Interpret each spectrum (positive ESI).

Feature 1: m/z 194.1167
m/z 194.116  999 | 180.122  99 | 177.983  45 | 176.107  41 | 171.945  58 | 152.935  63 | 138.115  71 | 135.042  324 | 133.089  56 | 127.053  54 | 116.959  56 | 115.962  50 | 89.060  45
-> Likely formula C11H15NO2 ([M+H]+, ion C11H16NO2+). It comes off at 660 s.

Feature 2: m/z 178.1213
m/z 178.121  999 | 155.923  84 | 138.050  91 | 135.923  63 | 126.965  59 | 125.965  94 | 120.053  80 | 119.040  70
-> Ion formula C11H16NO+; adduct and structure open. This scan alone may not settle the call. It comes off at 667 s.

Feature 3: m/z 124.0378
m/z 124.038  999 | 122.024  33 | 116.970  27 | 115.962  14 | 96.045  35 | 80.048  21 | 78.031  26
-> Mass differences fit CO2 to 80.048. Best ion formula, uncertain: C6H6NO2+. This scan alone may not settle the call. It comes off at 668 s.

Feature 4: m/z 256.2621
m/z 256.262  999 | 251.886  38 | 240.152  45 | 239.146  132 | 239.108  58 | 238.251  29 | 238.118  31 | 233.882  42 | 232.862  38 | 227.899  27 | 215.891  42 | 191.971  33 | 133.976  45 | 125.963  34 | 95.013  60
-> Mass differences fit H2O to 238.251. Formula: undetermined. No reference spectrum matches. It comes off at 671 s.

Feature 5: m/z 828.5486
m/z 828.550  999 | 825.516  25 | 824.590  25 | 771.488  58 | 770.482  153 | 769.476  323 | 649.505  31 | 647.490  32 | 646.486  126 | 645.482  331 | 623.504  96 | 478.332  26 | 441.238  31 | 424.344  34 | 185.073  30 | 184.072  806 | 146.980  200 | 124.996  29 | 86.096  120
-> Mass differences fit C3H9N to 769.476. Best ion formula, uncertain: C46H80NNaO8P+. Class: Glycerophospholipids. It comes off at 673 s.

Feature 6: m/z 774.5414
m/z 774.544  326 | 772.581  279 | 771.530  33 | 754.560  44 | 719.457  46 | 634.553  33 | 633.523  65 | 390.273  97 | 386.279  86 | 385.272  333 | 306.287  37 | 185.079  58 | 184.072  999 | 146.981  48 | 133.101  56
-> Best ion formula, uncertain: C45H77NO7P+. Class: Glycerophospholipids. It comes off at 674 s.

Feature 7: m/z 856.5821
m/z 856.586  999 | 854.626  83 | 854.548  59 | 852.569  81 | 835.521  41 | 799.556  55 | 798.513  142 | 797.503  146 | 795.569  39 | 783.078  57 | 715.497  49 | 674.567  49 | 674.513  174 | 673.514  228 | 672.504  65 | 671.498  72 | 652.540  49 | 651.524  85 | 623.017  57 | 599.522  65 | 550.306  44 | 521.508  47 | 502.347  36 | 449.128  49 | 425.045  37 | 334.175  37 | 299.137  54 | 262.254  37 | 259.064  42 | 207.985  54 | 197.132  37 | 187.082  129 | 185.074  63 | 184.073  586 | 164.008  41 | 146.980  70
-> Mass differences fit C3H9N to 797.503. Likely the lipid PC 42:9 (C50H82NO8P, [M+H]+). It comes off at 680 s.

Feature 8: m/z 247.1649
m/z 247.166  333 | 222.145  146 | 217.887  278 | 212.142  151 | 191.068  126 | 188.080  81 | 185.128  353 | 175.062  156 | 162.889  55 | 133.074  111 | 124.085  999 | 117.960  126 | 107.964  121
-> Best ion formula, uncertain: C12H19N6+. This scan alone may not settle the call. Much of the strong signal is not assigned to this ion. It comes off at 681 s.

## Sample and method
Species: Mus musculus
Mass spectrometer: maXis
Health: autism spectrum disorder model
Dataset: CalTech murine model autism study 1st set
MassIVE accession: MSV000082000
